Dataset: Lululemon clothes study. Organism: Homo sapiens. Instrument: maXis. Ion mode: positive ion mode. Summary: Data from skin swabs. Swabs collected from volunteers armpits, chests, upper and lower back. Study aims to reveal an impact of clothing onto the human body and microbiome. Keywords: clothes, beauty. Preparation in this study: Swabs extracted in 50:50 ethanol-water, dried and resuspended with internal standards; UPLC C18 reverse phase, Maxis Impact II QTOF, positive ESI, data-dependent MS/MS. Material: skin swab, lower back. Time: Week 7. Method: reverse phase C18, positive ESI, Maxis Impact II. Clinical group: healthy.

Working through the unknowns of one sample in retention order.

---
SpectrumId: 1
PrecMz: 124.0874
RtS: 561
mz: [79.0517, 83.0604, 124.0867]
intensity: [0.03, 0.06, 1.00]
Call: Best ion formula, uncertain: C6H10N3+. This scan alone may not settle the call. (p = 0.87).
Peaks:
83.0604 C4H7N2+ (loss of C2H3N)
124.0867 C6H10N3+ precursor

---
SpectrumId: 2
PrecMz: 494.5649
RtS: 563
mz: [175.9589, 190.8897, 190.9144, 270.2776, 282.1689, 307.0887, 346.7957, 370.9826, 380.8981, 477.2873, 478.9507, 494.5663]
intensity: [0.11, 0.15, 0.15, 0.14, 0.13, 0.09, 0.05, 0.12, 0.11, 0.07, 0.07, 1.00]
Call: Best ion formula, uncertain: C34H72N+. This scan alone may not settle the call.

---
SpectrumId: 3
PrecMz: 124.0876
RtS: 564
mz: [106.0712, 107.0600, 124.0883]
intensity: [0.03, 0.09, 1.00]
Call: Ion C6H10N3+, likely [M+H]+ of C6H9N3; structure open. This scan alone may not settle the call. (p = 0.84).
Peaks:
107.0600 C6H7N2+ (loss of NH3)
124.0883 C6H10N3+ precursor
Candidates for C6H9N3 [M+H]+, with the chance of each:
2-amino-4,6-dimethylpyrimidine, Cc1cc(C)nc(N)n1, p=0.37
2,5-dimethylpyrimidin-4-amine, Cc1ncc(C)c(N)n1, p=0.04
something else, p=0.59
